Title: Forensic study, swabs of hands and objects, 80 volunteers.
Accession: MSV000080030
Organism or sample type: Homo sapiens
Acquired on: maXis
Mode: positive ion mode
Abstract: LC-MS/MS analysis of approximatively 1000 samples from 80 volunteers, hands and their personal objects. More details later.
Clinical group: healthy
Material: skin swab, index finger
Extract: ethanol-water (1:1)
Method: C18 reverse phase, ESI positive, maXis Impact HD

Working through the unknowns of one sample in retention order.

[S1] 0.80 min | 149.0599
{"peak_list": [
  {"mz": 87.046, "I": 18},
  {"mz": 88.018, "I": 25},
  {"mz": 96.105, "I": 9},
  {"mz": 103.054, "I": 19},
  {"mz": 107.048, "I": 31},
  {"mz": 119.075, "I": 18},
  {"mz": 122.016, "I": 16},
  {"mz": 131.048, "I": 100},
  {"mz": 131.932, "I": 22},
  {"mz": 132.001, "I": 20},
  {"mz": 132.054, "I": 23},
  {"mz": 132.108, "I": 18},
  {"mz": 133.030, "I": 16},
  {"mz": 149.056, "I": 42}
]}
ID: Ion C9H9O2+, likely [M+H]+ of C9H8O2; structure open.

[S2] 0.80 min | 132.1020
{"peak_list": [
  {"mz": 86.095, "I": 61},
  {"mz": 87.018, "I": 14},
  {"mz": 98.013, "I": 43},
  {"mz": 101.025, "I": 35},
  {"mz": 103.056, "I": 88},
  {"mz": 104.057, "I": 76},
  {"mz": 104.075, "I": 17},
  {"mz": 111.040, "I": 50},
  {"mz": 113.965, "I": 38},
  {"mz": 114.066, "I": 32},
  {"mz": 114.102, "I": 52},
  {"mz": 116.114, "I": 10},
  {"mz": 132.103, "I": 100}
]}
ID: Ion C6H14NO2+, likely [M+H]+ of C6H13NO2; structure open. Some main peaks are unassigned, so the spectrum may be mixed.

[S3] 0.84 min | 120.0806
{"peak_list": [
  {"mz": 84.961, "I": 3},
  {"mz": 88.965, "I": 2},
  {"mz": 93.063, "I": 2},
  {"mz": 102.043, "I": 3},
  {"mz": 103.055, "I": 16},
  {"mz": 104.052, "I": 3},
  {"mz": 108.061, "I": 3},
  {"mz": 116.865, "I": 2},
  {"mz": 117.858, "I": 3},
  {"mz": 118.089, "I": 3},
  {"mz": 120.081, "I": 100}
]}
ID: Ion formula probably C8H10N+.

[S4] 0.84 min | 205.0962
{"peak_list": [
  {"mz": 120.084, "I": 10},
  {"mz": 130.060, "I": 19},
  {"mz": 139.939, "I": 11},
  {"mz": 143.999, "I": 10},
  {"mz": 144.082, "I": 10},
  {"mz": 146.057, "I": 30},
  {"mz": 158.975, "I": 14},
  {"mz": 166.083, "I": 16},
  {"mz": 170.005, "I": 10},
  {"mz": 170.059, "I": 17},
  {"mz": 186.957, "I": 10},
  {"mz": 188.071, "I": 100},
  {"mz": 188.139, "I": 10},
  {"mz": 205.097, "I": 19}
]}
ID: Ion C11H13N2O2+, likely [M+H]+ of C11H12N2O2; structure open.
Ranked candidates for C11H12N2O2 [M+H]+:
Tryptophan, NC(Cc1c[nH]c2ccccc12)C(=O)O (24%)
2-(1H-indol-3-ylmethylamino)acetic acid, O=C(O)CNCc1c[nH]c2ccccc12 (13%)
not listed (63%)
Fragment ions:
170.059: C11H8NO+ loss of H2O + NH3
188.071: C11H10NO2+ loss of NH3
205.097: C11H13N2O2+ (precursor)

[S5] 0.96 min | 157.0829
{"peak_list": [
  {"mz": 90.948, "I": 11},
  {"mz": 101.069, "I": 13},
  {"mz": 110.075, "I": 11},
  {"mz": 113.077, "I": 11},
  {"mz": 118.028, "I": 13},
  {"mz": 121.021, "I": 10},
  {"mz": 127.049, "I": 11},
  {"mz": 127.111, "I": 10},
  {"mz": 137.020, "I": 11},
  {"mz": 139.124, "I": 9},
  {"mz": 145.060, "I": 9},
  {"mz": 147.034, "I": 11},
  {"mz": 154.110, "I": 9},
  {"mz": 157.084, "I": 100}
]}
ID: Unknown.

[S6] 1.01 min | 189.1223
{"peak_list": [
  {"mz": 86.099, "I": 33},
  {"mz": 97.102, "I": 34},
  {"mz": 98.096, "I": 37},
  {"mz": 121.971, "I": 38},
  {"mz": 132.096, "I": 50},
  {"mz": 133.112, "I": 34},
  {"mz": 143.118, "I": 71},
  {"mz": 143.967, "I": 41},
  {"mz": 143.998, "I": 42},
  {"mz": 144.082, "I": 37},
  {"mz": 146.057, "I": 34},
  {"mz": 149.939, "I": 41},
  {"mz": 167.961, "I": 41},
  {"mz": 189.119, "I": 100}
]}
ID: Neutral losses: CH2O2 to 143.118. Fragments with one fitting formula: 98.096 C6H12N+.

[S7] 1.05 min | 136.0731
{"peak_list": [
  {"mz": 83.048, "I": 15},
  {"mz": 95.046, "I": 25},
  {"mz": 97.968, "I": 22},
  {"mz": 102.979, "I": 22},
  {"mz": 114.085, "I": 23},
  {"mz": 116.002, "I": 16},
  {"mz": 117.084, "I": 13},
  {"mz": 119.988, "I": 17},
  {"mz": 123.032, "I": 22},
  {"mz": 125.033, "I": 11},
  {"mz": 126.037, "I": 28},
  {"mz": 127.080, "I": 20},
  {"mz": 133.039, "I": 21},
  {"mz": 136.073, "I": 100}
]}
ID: Ion formula probably C6H11NNaO+. This ion alone may not settle the call. Some main peaks are unassigned, so the spectrum may be mixed.

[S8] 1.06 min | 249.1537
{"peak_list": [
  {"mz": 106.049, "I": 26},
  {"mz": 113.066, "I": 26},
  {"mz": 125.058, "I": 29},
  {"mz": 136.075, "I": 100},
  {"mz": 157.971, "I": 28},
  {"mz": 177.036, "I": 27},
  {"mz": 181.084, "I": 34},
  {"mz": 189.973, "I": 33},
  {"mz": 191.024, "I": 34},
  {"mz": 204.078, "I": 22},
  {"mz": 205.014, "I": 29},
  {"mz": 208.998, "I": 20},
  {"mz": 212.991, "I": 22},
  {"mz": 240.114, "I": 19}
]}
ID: Fragments with one fitting formula: 106.049 C3H8NO3+.

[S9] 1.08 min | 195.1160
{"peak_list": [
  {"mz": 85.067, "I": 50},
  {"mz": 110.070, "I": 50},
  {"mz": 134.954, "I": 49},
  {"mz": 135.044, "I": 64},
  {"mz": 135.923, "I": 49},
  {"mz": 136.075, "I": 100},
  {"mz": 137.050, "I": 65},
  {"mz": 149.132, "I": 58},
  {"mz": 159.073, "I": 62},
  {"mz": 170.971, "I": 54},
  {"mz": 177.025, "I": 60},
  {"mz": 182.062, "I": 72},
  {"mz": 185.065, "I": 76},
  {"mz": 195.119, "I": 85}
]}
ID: Unassigned.

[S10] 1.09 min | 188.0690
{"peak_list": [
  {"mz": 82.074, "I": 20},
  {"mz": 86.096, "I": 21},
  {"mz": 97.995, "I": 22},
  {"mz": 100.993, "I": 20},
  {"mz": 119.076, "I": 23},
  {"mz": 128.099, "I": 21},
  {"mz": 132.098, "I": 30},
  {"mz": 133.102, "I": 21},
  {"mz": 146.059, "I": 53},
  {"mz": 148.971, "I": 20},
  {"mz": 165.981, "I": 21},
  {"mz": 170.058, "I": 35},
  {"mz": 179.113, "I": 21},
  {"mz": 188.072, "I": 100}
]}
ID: Neutral losses: H2O to 170.058, C2H2O to 146.059.

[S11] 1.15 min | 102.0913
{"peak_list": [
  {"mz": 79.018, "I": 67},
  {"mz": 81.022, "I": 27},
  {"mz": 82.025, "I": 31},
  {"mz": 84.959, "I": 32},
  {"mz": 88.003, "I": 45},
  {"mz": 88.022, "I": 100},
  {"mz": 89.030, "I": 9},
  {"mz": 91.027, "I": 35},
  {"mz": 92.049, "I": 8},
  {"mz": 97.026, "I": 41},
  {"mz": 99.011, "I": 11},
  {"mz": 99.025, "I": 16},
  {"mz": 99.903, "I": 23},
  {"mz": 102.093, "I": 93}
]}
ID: Unassigned.

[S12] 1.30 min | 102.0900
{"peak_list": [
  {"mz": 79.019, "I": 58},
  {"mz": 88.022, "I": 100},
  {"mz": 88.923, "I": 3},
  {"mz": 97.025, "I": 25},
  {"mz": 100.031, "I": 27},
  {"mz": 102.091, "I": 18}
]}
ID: Ion formula probably C5H12NO+. Some main peaks are unassigned, so the spectrum may be mixed.

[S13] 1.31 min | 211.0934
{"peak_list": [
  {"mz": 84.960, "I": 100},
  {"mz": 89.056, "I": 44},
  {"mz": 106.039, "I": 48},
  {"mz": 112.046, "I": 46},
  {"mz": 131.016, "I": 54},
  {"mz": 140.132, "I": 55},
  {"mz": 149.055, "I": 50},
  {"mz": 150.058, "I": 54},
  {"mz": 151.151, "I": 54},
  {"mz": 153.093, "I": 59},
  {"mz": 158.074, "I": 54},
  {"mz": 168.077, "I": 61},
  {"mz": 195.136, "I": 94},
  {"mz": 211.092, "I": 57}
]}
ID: Ion formula probably C9H16NaO4+. This ion alone may not settle the call. Some main peaks are unassigned, so the spectrum may be mixed.

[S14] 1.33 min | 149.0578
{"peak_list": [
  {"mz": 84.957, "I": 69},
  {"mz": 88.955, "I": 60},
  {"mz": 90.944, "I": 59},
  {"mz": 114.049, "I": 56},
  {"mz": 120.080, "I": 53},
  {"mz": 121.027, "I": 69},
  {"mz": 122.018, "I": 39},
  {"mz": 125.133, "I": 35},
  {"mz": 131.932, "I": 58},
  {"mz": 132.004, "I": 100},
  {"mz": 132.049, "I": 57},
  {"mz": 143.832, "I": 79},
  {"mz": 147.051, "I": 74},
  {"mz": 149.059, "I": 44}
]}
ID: Neutral losses: C2H4 to 121.027.

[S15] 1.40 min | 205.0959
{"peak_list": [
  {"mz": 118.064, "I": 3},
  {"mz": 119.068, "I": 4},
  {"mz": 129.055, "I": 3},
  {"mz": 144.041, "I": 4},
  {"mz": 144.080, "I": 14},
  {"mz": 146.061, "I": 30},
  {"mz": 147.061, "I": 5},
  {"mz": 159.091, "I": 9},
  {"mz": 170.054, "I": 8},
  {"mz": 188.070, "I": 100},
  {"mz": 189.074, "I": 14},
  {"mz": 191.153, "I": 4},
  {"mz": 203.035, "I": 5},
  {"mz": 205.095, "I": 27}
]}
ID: Likely Tryptophan, NC(Cc1c[nH]c2ccccc12)C(=O)O (C11H12N2O2, [M+H]+). Class: Indoles and derivatives. This scan alone may not settle the call.
Ranked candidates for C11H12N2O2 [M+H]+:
Tryptophan, NC(Cc1c[nH]c2ccccc12)C(=O)O (87%)
not listed (13%)
Fragment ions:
144.080: C10H10N+ loss of CH3NO2
146.061: C9H8NO+ loss of C2H5NO
159.091: C10H11N2+ tryptophan immonium
188.070: C11H10NO2+ loss of NH3
205.095: C11H13N2O2+ (precursor)
